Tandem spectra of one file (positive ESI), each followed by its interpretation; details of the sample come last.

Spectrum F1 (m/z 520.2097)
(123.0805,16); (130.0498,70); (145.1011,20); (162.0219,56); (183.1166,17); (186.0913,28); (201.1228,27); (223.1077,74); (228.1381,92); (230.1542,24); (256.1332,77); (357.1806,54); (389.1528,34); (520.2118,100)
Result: Tentative composition C25H34N3O7S+. This ion alone may not settle the call. Confidence 0.87. Retention time: 4.2 min.
Peaks:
520.2118 = C25H34N3O7S+ precursor
389.1528 = C20H25N2O4S+
357.1806 = C20H25N2O4+
230.1542 = C15H20NO+
228.1381 = C15H18NO+
223.1077 = C11H15N2O3+
201.1228 = C9H17N2O3+
186.0913 = C12H12NO+
183.1166 = C14H15+
162.0219 = C5H8NO3S+
145.1011 = C11H13+
130.0498 = C5H8NO3+

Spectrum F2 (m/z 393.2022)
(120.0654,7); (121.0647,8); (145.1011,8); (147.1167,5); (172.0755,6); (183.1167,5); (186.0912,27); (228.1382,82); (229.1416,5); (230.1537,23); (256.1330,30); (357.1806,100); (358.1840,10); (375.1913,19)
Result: C20H29N2O6+; most likely C20H28N2O6 as [M+H]+. No structure assigned. Confidence 0.79. Retention time: 4.0 min.
Peaks:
375.1913 = C20H27N2O5+
357.1806 = C20H25N2O4+
256.1330 = C16H18NO2+
230.1537 = C15H20NO+
228.1382 = C15H18NO+
186.0912 = C12H12NO+
183.1167 = C14H15+
172.0755 = C11H10NO+
147.1167 = C11H15+
145.1011 = C11H13+
121.0647 = C8H9O+
120.0654 = C4H10NO3+

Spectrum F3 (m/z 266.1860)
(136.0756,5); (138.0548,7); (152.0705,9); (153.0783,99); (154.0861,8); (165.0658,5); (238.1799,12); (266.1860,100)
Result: Ranked ion formulas (unconfirmed): C14H24N3O2+ (95% of fragment height). If right, neutral C14H23N3O2, [M+H]+. Assuming C14H24N3O2+: main product ions: 165.0658 C8H9N2O2+, 154.0861 C8H12NO2+, 152.0705 C8H10NO2+, 138.0548 C7H8NO2+, 136.0756 C8H10NO+. Retention time: 4.4 min.

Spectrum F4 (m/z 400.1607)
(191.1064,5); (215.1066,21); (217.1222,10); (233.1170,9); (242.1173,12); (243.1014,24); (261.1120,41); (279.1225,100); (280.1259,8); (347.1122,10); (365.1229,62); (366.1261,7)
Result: Tentative composition C18H26NO9+. Confidence 0.81. Retention time: 4.0 min.
Peaks:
365.1229 = C18H21O8+
347.1122 = C18H19O7+
279.1225 = C15H19O5+
261.1120 = C15H17O4+
243.1014 = C15H15O3+
242.1173 = C15H16NO2+
233.1170 = C14H17O3+
217.1222 = C14H17O2+
215.1066 = C14H15O2+
191.1064 = C12H15O2+

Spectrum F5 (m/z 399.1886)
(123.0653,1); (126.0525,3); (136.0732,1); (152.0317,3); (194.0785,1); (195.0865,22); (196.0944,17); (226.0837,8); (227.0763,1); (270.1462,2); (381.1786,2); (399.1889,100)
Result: Tentative composition C20H28N2NaO5+. Confidence 0.68. Retention time: 4.4 min.
Peaks:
399.1889 = C20H28N2NaO5+ precursor
381.1786 = C20H26N2NaO4+
270.1462 = C15H21NNaO2+
226.0837 = C12H13NNaO2+
196.0944 = C8H15NNaO3+
194.0785 = C8H13NNaO3+
152.0317 = C5H7NNaO3+
136.0732 = C6H11NNaO+
126.0525 = C4H9NNaO2+

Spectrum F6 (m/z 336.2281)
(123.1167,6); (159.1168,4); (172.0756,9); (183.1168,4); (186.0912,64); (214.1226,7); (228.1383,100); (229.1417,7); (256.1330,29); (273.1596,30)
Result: Fragments with one fitting formula: 123.1167 C9H15+. Ranked ion formulas (unconfirmed): C18H30N3O3+ (74% of fragment height). Retention time: 4.1 min.

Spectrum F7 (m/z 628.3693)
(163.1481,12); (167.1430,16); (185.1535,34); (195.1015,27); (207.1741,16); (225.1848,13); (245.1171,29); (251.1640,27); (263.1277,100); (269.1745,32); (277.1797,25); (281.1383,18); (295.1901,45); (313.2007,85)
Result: Ranked ion formulas (unconfirmed): C32H54NO11+ (97% of fragment height). If right, neutral C32H50O11, [M+NH4]+. Assuming C32H54NO11+: assigned ions: 313.2007 C17H29O5+, 295.1901 C17H27O4+, 281.1383 C15H21O5+, 277.1797 C17H25O3+, 269.1745 C15H25O4+, 263.1277 C15H19O4+, 251.1640 C15H23O3+, 245.1171 C15H17O3+, 225.1848 C14H25O2+, 207.1741 C14H23O+, 195.1015 C11H15O3+, 185.1535 C11H21O2+, 167.1430 C11H19O+, 163.1481 C12H19+. Retention time: 4.3 min.

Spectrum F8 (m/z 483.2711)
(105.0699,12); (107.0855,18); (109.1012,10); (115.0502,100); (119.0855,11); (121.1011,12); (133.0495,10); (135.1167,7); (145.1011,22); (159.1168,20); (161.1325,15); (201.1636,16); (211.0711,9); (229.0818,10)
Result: Tentative composition C22H44O9P+. The call may need more than this one scan. Confidence 0.65. Retention time: 4.1 min.
Peaks:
201.1636 = C15H21+
161.1325 = C12H17+
159.1168 = C12H15+
145.1011 = C11H13+
135.1167 = C10H15+
133.0495 = C5H9O4+
121.1011 = C9H13+
119.0855 = C9H11+
109.1012 = C8H13+
107.0855 = C8H11+
105.0699 = C8H9+

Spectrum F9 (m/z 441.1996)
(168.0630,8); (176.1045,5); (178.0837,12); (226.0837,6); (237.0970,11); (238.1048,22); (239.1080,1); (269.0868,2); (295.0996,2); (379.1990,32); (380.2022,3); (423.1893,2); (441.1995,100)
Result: Tentative composition C22H30N2NaO6+. This ion alone may not settle the call. Confidence 0.69. Retention time: 4.2 min.
Peaks:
441.1995 = C22H30N2NaO6+ precursor
423.1893 = C22H28N2NaO5+
379.1990 = C21H28N2NaO3+
238.1048 = C10H17NNaO4+
226.0837 = C12H13NNaO2+
178.0837 = C8H13NNaO2+
176.1045 = C9H15NNaO+
168.0630 = C6H11NNaO3+

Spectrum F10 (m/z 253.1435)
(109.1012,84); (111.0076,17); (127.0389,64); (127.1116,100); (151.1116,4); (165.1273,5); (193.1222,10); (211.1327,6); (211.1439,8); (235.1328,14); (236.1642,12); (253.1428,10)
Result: C14H21O4+; most likely C14H20O4 as [M+H]+. No structure assigned. Confidence 0.83. Retention time: 4.0 min.
Peaks:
253.1428 = C14H21O4+ precursor
235.1328 = C14H19O3+
211.1327 = C12H19O3+
193.1222 = C12H17O2+
165.1273 = C11H17O+
151.1116 = C10H15O+
127.1116 = C8H15O+
127.0389 = C6H7O3+
111.0076 = C5H3O3+
109.1012 = C8H13+
Chance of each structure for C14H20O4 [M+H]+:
CCC(C)C=C(C)C(O)Cc1cc(O)cc(=O)o1 (30%)
4-hydroxy-6-(2-oxononyl)pyran-2-one, CCCCCCCC(=O)Cc1cc(O)cc(=O)o1 (21%)
other (49%)

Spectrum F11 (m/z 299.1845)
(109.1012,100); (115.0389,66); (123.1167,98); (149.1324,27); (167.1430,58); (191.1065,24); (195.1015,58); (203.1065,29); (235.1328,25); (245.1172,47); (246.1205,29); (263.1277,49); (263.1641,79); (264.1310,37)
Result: Tentative composition C16H27O5+. Confidence 0.81. Retention time: 4.3 min.
Peaks:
263.1641 = C16H23O3+
235.1328 = C14H19O3+
203.1065 = C13H15O2+
195.1015 = C11H15O3+
167.1430 = C11H19O+
149.1324 = C11H17+
123.1167 = C9H15+
115.0389 = C5H7O3+
109.1012 = C8H13+

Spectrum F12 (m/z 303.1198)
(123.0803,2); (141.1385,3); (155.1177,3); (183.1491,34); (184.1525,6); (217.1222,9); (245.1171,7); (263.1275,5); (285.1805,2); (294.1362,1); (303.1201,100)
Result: Tentative composition C15H20NaO5+. Retention time: 4.4 min.

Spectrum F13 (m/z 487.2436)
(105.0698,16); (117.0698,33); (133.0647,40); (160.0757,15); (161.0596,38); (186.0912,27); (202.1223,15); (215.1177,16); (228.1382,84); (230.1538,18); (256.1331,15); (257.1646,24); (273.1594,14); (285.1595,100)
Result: Tentative composition C26H35N2O7+. This ion alone may not settle the call. Confidence 0.80. Retention time: 4.2 min.
Peaks:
285.1595 = C17H21N2O2+
273.1594 = C16H21N2O2+
257.1646 = C16H21N2O+
256.1331 = C16H18NO2+
230.1538 = C15H20NO+
228.1382 = C15H18NO+
215.1177 = C13H15N2O+
202.1223 = C13H16NO+
186.0912 = C12H12NO+
161.0596 = C10H9O2+
160.0757 = C10H10NO+
133.0647 = C9H9O+
117.0698 = C9H9+
105.0698 = C8H9+

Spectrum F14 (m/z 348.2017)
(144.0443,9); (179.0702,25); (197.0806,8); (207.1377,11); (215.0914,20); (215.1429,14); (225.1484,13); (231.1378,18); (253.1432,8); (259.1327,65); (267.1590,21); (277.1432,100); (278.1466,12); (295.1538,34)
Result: Tentative composition C16H30NO7+. Confidence 0.81. Retention time: 4.2 min.
Peaks:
295.1538 = C16H23O5+
277.1432 = C16H21O4+
267.1590 = C15H23O4+
259.1327 = C16H19O3+
253.1432 = C14H21O4+
231.1378 = C15H19O2+
225.1484 = C13H21O3+
215.1429 = C15H19O+
215.0914 = C10H15O5+
207.1377 = C13H19O2+
179.0702 = C10H11O3+

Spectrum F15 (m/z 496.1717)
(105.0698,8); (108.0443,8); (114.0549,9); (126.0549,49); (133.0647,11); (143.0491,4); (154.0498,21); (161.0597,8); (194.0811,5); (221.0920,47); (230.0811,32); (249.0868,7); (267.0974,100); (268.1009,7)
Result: Fragments with one fitting formula: 154.0498 C7H8NO3+, 126.0549 C6H8NO2+, 114.0549 C5H8NO2+, 108.0443 C6H6NO+, 105.0698 C8H9+. Retention time: 4.0 min.

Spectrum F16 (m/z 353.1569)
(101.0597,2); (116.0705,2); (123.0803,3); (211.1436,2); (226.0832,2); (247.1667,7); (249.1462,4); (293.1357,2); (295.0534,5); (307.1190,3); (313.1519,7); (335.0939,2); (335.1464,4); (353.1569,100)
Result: Tentative composition C16H26NaO7+. This ion alone may not settle the call. Confidence 0.80. Retention time: 4.2 min.
Peaks:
353.1569 = C16H26NaO7+ precursor
335.1464 = C16H24NaO6+
293.1357 = C14H22NaO5+
249.1462 = C13H22NaO3+
247.1667 = C14H24NaO2+
226.0832 = C11H14O5+•
101.0597 = C5H9O2+

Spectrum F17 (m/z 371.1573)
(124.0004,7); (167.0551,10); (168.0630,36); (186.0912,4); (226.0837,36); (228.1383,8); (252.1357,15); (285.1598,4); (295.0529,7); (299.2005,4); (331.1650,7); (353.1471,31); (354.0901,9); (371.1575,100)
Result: Tentative composition C18H24N2NaO5+. Confidence 0.59. Retention time: 4.2 min.
Peaks:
371.1575 = C18H24N2NaO5+ precursor
353.1471 = C18H22N2NaO4+
331.1650 = C18H23N2O4+
285.1598 = C17H21N2O2+
252.1357 = C15H19NNaO+
228.1383 = C15H18NO+
226.0837 = C12H13NNaO2+
186.0912 = C12H12NO+
168.0630 = C6H11NNaO3+
124.0004 = C3H3NNaO3+

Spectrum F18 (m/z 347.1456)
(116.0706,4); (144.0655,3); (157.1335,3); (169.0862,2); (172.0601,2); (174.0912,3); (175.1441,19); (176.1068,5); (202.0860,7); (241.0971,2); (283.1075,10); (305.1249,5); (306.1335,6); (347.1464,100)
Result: The ion is C17H24NaO6+. This ion alone may not settle the call. Retention time: 4.4 min.

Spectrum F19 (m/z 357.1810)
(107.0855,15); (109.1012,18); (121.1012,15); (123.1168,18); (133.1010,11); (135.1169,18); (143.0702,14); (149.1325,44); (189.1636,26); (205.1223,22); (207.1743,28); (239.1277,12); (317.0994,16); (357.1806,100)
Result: Tentative composition C20H25N2O4+. This ion alone may not settle the call. Confidence 0.87. Retention time: 4.0 min.
Peaks:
357.1806 = C20H25N2O4+ precursor
239.1277 = C13H19O4+
205.1223 = C13H17O2+
189.1636 = C14H21+
149.1325 = C11H17+
143.0702 = C7H11O3+
135.1169 = C10H15+
133.1010 = C10H13+
123.1168 = C9H15+
121.1012 = C9H13+
109.1012 = C8H13+
107.0855 = C8H11+

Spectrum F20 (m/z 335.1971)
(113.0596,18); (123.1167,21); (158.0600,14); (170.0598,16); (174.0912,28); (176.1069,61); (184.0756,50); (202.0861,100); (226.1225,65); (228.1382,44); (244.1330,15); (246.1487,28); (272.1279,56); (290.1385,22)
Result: Mass differences fit C2H7N to 290.1385, C3H9NO2 to 244.1330. Fragments with one fitting formula: 123.1167 C9H15+, 113.0596 C6H9O2+. Ranked ion formulas (unconfirmed): C18H27N2O4+ (97% of fragment height). Retention time: 4.3 min.

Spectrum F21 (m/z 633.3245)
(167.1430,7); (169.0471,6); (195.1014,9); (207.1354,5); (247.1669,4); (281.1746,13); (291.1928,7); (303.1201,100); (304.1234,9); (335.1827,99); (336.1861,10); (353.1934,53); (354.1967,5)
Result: Fragments with one fitting formula: 167.1430 C11H19O+. Ranked ion formulas (unconfirmed): C32H50NaO11+ (95% of fragment height). Retention time: 4.3 min.

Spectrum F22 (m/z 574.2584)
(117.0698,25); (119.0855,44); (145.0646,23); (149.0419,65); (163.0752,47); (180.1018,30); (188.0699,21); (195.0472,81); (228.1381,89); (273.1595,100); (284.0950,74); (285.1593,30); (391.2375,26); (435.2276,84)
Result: Fragments with one fitting formula: 119.0855 C9H11+, 117.0698 C9H9+. Retention time: 4.4 min.

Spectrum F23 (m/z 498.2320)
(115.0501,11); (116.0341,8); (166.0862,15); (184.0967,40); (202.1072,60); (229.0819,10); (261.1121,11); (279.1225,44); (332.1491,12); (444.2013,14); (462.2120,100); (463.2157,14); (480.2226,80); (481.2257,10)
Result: Tentative composition C24H36NO10+. Confidence 0.53. Retention time: 4.2 min.
Peaks:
480.2226 = C24H34NO9+
462.2120 = C24H32NO8+
444.2013 = C24H30NO7+
332.1491 = C18H22NO5+
279.1225 = C15H19O5+
261.1121 = C15H17O4+
202.1072 = C9H16NO4+
184.0967 = C9H14NO3+
166.0862 = C9H12NO2+
116.0341 = C4H6NO3+

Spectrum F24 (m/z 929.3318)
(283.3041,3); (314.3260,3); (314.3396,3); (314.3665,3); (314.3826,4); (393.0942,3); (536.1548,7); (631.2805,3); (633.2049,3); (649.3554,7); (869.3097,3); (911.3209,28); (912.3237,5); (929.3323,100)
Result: Mass differences fit H2O to 911.3209, C2H4O2 to 869.3097. Retention time: 4.3 min.

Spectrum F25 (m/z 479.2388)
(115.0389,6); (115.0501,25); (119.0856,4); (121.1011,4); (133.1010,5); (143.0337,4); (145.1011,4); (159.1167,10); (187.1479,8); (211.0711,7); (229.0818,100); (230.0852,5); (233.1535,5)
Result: Ranked ion formulas (unconfirmed): C24H35N2O8+ (96% of fragment height). If right, neutral C24H34N2O8, [M+H]+. Assuming C24H35N2O8+: fragment formulas: 233.1535 C15H21O2+, 229.0818 C9H13N2O5+, 211.0711 C9H11N2O4+, 187.1479 C14H19+, 159.1167 C12H15+, 145.1011 C11H13+, 143.0337 C6H7O4+, 133.1010 C10H13+, 121.1011 C9H13+, 119.0856 C9H11+, 115.0501 C4H7N2O2+, 115.0389 C5H7O3+. Retention time: 4.2 min.

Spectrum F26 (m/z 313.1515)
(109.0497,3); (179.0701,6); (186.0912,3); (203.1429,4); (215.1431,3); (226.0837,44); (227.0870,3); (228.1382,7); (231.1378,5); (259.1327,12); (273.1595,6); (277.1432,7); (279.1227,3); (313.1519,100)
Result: Tentative composition C16H22N2NaO3+. Confidence 0.63. Retention time: 4.1 min.
Peaks:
313.1519 = C16H22N2NaO3+ precursor
273.1595 = C16H21N2O2+
259.1327 = C16H19O3+
231.1378 = C15H19O2+
228.1382 = C15H18NO+
226.0837 = C12H13NNaO2+
215.1431 = C15H19O+
203.1429 = C14H19O+
186.0912 = C12H12NO+
179.0701 = C10H11O3+

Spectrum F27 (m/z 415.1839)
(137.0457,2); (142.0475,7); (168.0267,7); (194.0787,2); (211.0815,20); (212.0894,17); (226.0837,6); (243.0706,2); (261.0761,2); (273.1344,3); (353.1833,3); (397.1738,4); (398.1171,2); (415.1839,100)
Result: C20H28N2NaO6+; most likely C20H28N2O6 as [M+Na]+. No structure assigned. This ion alone may not settle the call. Confidence 0.73. Retention time: 4.0 min.
Peaks:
415.1839 = C20H28N2NaO6+ precursor
397.1738 = C20H26N2NaO5+
353.1833 = C19H26N2NaO3+
273.1344 = C14H20NNaO3+•
261.0761 = C14H13O5+
226.0837 = C12H13NNaO2+
212.0894 = C8H15NNaO4+
194.0787 = C8H13NNaO3+
168.0267 = C5H7NNaO4+
142.0475 = C4H9NNaO3+

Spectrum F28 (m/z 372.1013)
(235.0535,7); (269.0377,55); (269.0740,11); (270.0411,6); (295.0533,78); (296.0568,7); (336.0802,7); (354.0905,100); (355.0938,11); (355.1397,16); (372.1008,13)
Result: Tentative composition C18H18N3O4S+. Confidence 0.80. Retention time: 4.2 min.
Peaks:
372.1008 = C18H18N3O4S+ precursor
354.0905 = C18H16N3O3S+
336.0802 = C18H14N3O2S+
295.0533 = C16H11N2O2S+
269.0740 = C15H13N2OS+
269.0377 = C14H9N2O2S+
235.0535 = C11H11N2O2S+

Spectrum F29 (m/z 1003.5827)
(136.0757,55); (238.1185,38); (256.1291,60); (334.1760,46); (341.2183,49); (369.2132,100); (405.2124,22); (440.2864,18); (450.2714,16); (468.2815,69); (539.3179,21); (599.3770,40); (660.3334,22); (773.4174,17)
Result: Fragments with one fitting formula: 136.0757 C8H10NO+. Often a marker: 136.0757 (tyrosine immonium); isomers are possible. Retention time: 4.1 min.

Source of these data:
Species: Streptomyces sp.
Mass spectrometer: Q Exactive
Medium: ISP-2 agar
Material: culture extract
Method: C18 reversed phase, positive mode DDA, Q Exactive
Extract: methanol
Time: 14 days
Dataset: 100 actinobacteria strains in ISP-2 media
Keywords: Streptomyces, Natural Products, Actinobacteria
